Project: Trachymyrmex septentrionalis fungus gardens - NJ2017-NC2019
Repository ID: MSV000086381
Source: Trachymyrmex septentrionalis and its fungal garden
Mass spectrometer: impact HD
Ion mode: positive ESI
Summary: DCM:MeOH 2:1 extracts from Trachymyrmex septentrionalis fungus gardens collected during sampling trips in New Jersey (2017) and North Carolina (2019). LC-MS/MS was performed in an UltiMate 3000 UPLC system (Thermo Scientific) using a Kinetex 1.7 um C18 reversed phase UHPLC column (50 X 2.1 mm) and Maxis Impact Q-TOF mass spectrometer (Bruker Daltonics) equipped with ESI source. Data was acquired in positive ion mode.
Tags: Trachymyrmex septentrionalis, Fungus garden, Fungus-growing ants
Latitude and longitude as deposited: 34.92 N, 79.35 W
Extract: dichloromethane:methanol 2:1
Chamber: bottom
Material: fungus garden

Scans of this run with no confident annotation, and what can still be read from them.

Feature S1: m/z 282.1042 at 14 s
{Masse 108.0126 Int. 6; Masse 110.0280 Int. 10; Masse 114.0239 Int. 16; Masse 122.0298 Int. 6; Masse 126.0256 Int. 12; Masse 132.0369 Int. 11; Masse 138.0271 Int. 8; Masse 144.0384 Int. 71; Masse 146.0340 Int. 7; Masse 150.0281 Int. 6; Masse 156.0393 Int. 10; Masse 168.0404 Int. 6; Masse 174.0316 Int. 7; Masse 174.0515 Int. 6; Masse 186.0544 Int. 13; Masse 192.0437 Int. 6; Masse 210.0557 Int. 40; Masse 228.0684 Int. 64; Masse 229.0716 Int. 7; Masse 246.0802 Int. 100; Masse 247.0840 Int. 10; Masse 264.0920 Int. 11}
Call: Neutral losses: H2O to 264.0920.

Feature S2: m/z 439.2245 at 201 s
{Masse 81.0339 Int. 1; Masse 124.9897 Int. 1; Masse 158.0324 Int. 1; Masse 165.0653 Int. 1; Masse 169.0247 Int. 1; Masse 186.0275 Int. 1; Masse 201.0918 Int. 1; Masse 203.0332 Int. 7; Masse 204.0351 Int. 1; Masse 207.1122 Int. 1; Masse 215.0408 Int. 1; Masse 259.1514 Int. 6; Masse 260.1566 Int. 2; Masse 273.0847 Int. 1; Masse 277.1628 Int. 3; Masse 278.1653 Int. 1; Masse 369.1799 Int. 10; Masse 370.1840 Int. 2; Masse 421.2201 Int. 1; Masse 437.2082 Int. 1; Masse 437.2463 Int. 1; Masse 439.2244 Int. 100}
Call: Low-mass fragments fit 169.0247 C6H5N2O4+, 165.0653 C8H9N2O2+, 81.0339 C5H5O+.

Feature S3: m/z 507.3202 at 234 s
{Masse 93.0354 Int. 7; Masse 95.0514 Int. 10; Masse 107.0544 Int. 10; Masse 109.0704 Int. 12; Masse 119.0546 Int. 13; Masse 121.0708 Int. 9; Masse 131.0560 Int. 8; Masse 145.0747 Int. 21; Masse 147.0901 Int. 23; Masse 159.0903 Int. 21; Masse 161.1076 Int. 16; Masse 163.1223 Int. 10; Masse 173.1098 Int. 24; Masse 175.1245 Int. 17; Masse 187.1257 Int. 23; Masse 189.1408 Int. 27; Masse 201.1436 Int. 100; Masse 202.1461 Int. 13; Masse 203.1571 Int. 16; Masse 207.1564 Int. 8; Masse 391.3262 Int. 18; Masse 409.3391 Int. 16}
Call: Low-mass fragments fit 161.1076 C10H13N2+.

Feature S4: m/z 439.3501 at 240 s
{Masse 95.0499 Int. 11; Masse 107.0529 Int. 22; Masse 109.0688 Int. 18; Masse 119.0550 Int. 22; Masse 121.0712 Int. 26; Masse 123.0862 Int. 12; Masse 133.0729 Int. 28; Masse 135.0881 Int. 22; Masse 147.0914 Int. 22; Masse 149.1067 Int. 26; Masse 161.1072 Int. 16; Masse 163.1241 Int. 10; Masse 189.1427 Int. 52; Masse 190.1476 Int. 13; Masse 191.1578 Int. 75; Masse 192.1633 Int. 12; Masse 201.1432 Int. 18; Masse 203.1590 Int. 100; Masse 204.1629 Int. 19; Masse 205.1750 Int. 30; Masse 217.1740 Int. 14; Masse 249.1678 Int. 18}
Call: Low-mass fragments fit 161.1072 C10H13N2+, 147.0914 C9H11N2+.

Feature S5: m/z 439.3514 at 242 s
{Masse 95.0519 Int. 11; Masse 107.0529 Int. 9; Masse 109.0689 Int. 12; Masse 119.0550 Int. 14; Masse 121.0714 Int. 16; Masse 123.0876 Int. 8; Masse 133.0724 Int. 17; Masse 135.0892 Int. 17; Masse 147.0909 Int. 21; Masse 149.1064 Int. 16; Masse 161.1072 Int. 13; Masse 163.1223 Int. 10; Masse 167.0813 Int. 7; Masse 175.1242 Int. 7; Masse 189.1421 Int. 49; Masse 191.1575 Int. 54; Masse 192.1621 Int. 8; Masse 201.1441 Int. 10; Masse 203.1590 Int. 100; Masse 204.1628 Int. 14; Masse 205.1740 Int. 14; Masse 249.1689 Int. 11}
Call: Low-mass fragments fit 167.0813 C8H11N2O2+, 161.1072 C10H13N2+.

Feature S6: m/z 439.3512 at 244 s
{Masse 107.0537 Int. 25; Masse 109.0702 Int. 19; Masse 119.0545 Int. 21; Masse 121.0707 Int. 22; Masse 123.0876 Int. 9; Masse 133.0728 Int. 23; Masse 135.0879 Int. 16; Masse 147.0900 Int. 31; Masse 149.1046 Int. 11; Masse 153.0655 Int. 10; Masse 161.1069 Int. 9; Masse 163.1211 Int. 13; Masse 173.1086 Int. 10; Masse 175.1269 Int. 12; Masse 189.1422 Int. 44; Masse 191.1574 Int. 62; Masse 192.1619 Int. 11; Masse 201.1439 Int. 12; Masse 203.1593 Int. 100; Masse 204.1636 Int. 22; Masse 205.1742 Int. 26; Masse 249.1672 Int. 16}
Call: Low-mass fragments fit 161.1069 C10H13N2+, 153.0655 C7H9N2O2+.

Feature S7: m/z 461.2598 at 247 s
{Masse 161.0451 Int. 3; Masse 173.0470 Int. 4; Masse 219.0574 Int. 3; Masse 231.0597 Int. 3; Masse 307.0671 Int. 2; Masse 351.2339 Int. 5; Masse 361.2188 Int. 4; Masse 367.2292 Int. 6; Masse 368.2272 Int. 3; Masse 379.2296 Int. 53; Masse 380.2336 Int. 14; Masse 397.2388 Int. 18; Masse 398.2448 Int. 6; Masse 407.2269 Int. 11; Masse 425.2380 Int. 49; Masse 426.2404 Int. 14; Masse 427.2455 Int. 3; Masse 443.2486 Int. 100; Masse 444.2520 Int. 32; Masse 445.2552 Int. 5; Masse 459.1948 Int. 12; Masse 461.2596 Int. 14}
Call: Neutral losses: H2O to 443.2486, 2 H2O to 425.2380, 3 H2O to 407.2269.

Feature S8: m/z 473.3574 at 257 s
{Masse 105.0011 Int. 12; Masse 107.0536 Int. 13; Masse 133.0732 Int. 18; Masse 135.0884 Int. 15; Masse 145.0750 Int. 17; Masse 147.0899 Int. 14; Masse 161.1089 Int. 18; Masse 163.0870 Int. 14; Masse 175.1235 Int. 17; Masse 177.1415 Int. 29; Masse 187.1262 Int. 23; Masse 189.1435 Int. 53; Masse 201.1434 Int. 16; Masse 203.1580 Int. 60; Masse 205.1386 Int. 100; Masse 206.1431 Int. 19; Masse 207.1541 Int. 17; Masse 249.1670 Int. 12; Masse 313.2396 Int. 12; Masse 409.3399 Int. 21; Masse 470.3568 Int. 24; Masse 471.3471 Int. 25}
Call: Neutral losses: CH2O2 + H2O to 409.3399.

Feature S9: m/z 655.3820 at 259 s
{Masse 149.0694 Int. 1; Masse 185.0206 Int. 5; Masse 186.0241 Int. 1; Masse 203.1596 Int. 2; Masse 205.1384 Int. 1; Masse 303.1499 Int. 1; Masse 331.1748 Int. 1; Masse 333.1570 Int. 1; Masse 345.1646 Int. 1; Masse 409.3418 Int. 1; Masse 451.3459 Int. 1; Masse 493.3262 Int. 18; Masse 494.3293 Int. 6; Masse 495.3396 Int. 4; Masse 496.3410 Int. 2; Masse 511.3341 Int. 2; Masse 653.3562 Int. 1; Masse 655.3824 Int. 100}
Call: Likely formula C36H56O9 ([M+Na]+, ion C36H56NaO9+).

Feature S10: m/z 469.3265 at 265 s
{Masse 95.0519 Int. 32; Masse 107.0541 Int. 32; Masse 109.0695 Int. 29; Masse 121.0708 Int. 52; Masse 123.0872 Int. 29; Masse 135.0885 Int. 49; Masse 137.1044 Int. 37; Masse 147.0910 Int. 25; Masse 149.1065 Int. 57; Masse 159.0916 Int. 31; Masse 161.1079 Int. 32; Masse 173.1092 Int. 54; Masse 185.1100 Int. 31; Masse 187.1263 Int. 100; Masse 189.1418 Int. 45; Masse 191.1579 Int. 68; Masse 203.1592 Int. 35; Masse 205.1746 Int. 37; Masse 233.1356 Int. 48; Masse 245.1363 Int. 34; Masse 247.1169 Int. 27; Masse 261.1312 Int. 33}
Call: Low-mass fragments fit 159.0916 C10H11N2+.

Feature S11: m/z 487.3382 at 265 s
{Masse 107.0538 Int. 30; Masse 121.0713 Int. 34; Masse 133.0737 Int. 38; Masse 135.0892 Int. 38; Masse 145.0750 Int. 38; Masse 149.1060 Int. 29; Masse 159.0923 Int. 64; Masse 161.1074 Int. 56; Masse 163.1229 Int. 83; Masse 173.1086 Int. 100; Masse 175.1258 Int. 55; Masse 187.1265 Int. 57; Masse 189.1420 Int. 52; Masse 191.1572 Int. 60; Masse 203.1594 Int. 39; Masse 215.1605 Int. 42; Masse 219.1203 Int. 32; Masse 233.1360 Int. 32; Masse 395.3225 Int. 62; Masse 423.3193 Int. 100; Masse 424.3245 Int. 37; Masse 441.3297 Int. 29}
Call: Low-mass fragments fit 163.1229 C10H15N2+, 161.1074 C10H13N2+.

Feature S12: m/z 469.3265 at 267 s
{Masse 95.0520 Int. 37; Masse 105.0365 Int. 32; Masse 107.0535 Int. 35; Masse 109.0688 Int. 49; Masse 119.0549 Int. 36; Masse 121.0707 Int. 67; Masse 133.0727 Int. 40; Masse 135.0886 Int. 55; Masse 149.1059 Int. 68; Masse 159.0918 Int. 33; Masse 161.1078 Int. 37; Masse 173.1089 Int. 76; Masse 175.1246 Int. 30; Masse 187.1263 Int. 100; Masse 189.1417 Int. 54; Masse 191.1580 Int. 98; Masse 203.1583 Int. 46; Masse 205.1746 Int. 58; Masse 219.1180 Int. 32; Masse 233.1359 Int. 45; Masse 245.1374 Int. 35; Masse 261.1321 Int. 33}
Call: Low-mass fragments fit 161.1078 C10H13N2+, 159.0918 C10H11N2+.

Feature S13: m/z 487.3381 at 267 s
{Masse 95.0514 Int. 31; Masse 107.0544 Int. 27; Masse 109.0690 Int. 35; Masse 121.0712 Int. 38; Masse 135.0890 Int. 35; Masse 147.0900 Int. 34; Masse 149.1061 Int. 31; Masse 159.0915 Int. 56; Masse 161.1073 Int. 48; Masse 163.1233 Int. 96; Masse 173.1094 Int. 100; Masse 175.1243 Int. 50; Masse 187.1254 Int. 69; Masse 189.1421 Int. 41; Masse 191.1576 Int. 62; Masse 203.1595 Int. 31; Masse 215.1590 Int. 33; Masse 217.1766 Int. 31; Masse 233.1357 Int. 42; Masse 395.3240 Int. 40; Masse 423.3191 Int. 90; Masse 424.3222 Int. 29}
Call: Low-mass fragments fit 163.1233 C10H15N2+, 161.1073 C10H13N2+, 159.0915 C10H11N2+.

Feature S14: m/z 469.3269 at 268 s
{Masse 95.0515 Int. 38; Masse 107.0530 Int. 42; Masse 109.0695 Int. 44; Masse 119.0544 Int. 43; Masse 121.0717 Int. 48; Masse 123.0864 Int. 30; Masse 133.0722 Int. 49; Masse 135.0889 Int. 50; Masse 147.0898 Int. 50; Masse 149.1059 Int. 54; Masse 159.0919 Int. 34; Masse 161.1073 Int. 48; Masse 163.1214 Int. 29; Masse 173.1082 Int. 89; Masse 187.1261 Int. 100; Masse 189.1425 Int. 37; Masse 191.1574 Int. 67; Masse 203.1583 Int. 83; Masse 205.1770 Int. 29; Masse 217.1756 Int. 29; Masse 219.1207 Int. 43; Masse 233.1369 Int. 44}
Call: Low-mass fragments fit 161.1073 C10H13N2+, 159.0919 C10H11N2+.

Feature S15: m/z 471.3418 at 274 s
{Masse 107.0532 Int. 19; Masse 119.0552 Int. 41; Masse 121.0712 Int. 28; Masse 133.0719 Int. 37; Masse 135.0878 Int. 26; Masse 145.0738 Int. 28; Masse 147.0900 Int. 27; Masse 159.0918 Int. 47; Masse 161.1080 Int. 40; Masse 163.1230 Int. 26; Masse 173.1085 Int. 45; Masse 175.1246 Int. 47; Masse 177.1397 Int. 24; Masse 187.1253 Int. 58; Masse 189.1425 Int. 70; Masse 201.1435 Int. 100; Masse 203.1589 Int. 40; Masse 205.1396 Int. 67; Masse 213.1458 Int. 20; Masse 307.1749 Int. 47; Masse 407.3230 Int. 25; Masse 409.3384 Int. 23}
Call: Low-mass fragments fit 163.1230 C10H15N2+, 159.0918 C10H11N2+.

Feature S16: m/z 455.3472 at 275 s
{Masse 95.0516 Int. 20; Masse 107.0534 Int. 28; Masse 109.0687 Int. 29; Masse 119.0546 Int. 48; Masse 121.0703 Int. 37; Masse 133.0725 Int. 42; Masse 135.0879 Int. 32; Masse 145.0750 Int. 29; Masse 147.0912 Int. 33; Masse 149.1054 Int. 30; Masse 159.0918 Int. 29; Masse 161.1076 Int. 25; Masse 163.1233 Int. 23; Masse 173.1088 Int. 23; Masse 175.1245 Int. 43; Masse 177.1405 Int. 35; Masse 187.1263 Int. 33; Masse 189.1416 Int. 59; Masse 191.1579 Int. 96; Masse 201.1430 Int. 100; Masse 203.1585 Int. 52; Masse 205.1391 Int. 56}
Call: Low-mass fragments fit 163.1233 C10H15N2+, 161.1076 C10H13N2+, 159.0918 C10H11N2+, 147.0912 C9H11N2+.

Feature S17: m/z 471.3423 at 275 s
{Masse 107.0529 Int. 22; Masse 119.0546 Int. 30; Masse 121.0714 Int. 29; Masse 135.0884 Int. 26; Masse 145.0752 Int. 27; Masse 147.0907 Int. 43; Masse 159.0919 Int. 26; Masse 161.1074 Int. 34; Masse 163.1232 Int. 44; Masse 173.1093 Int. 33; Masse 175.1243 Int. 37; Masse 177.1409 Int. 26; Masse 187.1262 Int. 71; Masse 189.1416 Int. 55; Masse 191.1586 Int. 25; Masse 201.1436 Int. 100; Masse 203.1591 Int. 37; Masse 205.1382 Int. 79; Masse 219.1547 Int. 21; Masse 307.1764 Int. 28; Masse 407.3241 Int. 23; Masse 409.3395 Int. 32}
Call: Low-mass fragments fit 163.1232 C10H15N2+, 161.1074 C10H13N2+, 159.0919 C10H11N2+.

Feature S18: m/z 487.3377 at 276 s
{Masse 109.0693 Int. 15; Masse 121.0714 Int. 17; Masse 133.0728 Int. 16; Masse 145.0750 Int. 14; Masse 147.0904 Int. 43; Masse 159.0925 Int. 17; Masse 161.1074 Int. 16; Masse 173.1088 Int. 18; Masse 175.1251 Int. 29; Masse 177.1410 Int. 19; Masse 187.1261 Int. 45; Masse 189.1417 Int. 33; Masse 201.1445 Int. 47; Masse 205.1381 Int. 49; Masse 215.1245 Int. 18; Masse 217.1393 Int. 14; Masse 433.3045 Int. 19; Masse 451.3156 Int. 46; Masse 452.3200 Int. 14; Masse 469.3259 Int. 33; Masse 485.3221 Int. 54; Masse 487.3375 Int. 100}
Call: Neutral losses: H2O to 469.3259, 2 H2O to 451.3156, 3 H2O to 433.3045. Low-mass fragments fit 161.1074 C10H13N2+.

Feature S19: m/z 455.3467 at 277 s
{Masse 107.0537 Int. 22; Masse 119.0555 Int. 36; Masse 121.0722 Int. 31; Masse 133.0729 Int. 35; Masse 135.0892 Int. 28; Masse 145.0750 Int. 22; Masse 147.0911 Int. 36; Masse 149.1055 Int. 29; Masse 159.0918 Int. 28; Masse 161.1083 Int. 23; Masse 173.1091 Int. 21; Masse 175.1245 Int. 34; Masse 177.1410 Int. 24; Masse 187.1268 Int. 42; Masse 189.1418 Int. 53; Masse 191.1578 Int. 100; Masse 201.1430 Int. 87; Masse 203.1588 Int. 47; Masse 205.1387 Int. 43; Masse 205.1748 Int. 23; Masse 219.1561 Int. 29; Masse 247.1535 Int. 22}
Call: Low-mass fragments fit 159.0918 C10H11N2+.

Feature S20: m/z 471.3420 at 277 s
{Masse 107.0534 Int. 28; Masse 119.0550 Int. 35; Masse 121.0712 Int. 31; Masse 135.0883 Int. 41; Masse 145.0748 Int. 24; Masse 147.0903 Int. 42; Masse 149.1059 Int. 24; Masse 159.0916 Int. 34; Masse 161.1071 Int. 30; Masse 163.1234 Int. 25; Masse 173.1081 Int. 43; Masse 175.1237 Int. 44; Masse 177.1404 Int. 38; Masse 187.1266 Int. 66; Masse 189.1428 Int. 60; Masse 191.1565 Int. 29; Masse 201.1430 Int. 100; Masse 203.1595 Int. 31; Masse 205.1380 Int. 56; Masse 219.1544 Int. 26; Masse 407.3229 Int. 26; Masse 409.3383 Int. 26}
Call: Low-mass fragments fit 163.1234 C10H15N2+, 161.1071 C10H13N2+, 159.0916 C10H11N2+.

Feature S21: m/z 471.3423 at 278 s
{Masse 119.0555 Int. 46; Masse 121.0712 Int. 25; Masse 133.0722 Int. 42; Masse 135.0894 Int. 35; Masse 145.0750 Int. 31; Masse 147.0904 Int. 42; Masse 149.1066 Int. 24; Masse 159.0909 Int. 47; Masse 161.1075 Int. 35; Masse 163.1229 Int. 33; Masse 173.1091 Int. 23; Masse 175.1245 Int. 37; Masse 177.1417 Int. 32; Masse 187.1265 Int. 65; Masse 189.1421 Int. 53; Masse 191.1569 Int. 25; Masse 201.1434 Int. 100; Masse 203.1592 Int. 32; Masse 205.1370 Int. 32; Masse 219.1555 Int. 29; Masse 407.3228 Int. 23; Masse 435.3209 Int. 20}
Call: Neutral losses: 2 H2O to 435.3209. Low-mass fragments fit 163.1229 C10H15N2+, 161.1075 C10H13N2+.

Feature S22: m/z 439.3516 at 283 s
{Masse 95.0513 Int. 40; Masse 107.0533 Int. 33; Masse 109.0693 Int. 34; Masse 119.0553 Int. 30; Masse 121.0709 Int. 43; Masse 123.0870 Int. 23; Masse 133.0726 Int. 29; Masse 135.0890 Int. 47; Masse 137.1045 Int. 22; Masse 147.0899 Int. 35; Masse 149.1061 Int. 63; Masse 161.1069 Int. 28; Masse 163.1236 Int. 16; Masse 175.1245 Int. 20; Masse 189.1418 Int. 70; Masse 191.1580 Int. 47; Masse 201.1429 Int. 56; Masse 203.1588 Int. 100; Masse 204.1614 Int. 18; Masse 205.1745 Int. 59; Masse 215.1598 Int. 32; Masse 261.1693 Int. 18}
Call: Low-mass fragments fit 161.1069 C10H13N2+.
